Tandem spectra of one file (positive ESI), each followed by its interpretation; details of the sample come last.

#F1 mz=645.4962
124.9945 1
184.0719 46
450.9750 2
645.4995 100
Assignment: The ion is C35H70N2O6P+. This scan alone may not settle the call. Observed at 3.7 min.

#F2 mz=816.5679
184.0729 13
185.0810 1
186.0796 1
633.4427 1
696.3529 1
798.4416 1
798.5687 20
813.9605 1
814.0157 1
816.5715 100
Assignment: Ion formula probably C44H81NO10P+. What was isolated is the M+2 isotope of that ion. Observed at 3.8 min.

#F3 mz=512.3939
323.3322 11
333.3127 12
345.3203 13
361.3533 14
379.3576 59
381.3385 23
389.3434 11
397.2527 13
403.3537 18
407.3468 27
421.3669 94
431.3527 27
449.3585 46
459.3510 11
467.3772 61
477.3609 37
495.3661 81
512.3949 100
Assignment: Formula: undetermined. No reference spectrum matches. Observed at 3.8 min.

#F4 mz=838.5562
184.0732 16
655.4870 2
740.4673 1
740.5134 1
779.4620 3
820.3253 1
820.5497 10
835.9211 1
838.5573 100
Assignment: C46H81NO10P+; most likely C46H80NO10P as [M+H]+. No structure assigned. Confidence 0.77. Observed at 3.8 min.
Annotated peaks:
- 184.0732 C5H15NO4P+
- 655.4870 C41H68O4P+
- 740.4673 C43H67NO7P+ loss of C3H14O3
- 820.5497 C46H79NO9P+ loss of H2O
- 838.5573 C46H81NO10P+ (precursor)

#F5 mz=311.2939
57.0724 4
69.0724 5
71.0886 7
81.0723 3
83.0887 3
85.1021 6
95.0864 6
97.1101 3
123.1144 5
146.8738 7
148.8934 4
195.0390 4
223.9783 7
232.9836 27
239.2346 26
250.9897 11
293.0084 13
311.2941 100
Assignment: The ion is C20H39O2+. This scan alone may not settle the call. Observed at 3.9 min.

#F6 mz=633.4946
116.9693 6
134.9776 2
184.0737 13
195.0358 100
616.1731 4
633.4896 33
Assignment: C34H70N2O6P+; most likely C34H69N2O6P as [M+H]+. No structure assigned. This scan alone may not settle the call. Confidence 0.77. Observed at 4.0 min.
Annotated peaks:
- 184.0737 C5H15NO4P+

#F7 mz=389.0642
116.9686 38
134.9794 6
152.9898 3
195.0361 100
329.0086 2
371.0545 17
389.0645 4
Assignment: Possibly a dimer of the ion at 195.0361. Mass differences fit H2O to 371.0545. Formula: undetermined. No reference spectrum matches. Observed at 4.0 min.

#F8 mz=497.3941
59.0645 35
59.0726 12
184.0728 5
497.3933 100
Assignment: The ion is C28H53N2O5+. This ion alone may not settle the call. Observed at 4.0 min.

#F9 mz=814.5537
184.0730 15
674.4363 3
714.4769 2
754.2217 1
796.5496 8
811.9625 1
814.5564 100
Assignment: Ion formula probably C44H81NO10P+. Class: Glycerophospholipids. Confidence 0.83. Observed at 4.0 min.
Annotated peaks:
- 184.0730 C5H15NO4P+
- 796.5496 C44H79NO9P+ loss of H2O
- 814.5564 C44H81NO10P+ (precursor)

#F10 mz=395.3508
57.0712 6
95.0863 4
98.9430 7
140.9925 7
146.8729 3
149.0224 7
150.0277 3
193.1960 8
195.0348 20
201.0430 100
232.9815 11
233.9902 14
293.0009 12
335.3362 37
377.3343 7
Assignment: Ion formula probably C25H47O3+. This scan alone may not settle the call. Much of the strong signal is not assigned to this ion. Observed at 4.0 min.

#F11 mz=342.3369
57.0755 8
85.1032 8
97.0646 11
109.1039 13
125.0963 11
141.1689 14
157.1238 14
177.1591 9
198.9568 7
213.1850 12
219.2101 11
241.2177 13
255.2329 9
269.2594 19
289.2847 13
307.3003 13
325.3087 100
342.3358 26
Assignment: The ion is C21H44NO2+. This scan alone may not settle the call. Observed at 4.1 min.

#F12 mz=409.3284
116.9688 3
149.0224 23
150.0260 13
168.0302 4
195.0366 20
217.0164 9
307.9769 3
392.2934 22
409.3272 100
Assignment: Ion formula probably C23H46NaO4+. This ion alone may not settle the call. Observed at 4.1 min.

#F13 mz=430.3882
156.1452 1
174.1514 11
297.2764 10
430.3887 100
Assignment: The ion is C25H52NO4+. This scan alone may not settle the call. Observed at 4.1 min.

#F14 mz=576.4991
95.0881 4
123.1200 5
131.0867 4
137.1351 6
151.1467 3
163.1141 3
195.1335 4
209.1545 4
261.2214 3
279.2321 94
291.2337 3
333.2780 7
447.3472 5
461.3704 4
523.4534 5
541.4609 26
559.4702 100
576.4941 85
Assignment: Candidate ion formulas, none certain: C36H66NO4+ 0.84. If right, neutral C36H62O4, [M+NH4]+. Under C36H66NO4+: peaks explained: 559.4702 C36H63O4+, 541.4609 C36H61O3+, 523.4534 C36H59O2+, 447.3472 C28H47O4+, 333.2780 C22H37O2+, 279.2321 C18H31O2+, 131.0867 C10H11+. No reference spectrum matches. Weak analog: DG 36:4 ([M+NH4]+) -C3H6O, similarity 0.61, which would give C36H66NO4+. Observed at 4.2 min.

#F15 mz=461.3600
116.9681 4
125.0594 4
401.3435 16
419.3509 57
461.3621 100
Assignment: The ion is C29H49O4+. This scan alone may not settle the call. Confidence 0.94. Observed at 4.2 min.
Annotated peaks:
- 125.0594 C7H9O2+
- 401.3435 C27H45O2+ loss of C2H4O2
- 419.3509 C27H47O3+ loss of C2H2O
- 461.3621 C29H49O4+ (precursor)

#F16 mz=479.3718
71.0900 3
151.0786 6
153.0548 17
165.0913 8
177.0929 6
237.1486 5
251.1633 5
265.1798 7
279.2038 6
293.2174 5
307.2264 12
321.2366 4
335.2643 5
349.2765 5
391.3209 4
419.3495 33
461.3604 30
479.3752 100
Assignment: Ion formula probably C29H51O5+. This ion alone may not settle the call. Observed at 4.2 min.

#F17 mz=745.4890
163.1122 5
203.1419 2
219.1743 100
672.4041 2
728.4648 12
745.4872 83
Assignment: Tentatively CC(C)(C)c1cc(Cn2c(=O)n(Cc3cc(C(C)(C)C)c(O)c(C(C)(C)C)c3)c(=O)n(Cc3cc(C(C)(C)C)c(O)c(C(C)(C)C)c3)c2=O)ccc1O (C44H61N3O6, [M+NH4]+). Confidence 0.67. Observed at 4.2 min.
Annotated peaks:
- 163.1122 C11H15O+
- 219.1743 C15H23O+
- 728.4648 C44H62N3O6+ loss of NH3
- 745.4872 C44H65N4O6+ (precursor)
Structure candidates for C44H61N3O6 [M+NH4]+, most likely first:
- CC(C)(C)c1cc(Cn2c(=O)n(Cc3cc(C(C)(C)C)c(O)c(C(C)(C)C)c3)c(=O)n(Cc3cc(C(C)(C)C)c(O)c(C(C)(C)C)c3)c2=O)ccc1O, p=0.67
- other, p=0.33

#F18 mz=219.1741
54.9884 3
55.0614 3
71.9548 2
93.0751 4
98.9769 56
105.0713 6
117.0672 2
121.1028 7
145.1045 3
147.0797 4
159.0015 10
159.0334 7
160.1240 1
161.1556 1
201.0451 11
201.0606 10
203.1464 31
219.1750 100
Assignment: The ion is C15H23O+. This scan alone may not settle the call. Observed at 4.3 min.

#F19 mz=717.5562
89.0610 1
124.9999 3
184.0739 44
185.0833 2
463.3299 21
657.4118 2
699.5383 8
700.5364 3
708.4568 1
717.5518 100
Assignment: C39H78N2O7P+; most likely C39H77N2O7P as [M+H]+. No structure assigned. This scan alone may not settle the call. Confidence 0.81. Observed at 4.3 min.
Annotated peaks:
- 124.9999 C2H6O4P+
- 184.0739 C5H15NO4P+
- 463.3299 C23H48N2O5P+
- 717.5518 C39H78N2O7P+ (precursor)

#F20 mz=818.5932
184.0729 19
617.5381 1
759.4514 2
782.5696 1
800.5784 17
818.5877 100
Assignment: Ion formula probably C44H85NO10P+. Class: Glycerophospholipids. This scan alone may not settle the call. Confidence 0.79. Observed at 4.3 min.
Annotated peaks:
- 184.0729 C5H15NO4P+
- 782.5696 C44H81NO8P+ loss of 2 H2O
- 800.5784 C44H83NO9P+ loss of H2O
- 818.5877 C44H85NO10P+ (precursor)

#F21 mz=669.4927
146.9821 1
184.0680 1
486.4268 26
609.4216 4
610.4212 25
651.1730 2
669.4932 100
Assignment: Tentatively the lipid SM 30:1;O2 (C35H71N2O6P, [M+Na]+). Confidence 0.53. Observed at 4.4 min.
Annotated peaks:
- 486.4268 C30H57NNaO2+
- 610.4212 C32H62NNaO6P+ loss of C3H9N
- 669.4932 C35H71N2NaO6P+ (precursor)

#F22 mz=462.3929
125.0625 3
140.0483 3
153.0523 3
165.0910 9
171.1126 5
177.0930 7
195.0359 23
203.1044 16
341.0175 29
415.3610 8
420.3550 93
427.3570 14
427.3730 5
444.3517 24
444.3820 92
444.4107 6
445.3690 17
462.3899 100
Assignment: Mass differences fit NH3 to 445.3690, H2O + NH3 to 427.3570. Formula: undetermined. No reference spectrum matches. Observed at 4.4 min.

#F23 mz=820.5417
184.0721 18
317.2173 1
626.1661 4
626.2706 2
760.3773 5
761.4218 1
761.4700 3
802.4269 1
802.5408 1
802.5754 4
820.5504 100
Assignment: Ion formula probably C46H79NO9P+. This scan alone may not settle the call. Observed at 4.4 min.

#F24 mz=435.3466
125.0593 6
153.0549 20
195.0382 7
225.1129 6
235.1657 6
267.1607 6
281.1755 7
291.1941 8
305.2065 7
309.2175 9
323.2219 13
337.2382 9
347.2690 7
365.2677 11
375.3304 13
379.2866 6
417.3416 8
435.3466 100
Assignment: The ion is C27H47O4+. Observed at 4.5 min.

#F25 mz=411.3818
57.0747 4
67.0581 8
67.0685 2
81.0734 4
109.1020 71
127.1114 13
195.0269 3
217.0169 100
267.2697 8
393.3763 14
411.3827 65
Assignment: Ion formula probably C26H51O3+. Observed at 4.6 min.

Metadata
Species: Homo sapiens
Material: plasma
Method: QTOF positive mode
Project: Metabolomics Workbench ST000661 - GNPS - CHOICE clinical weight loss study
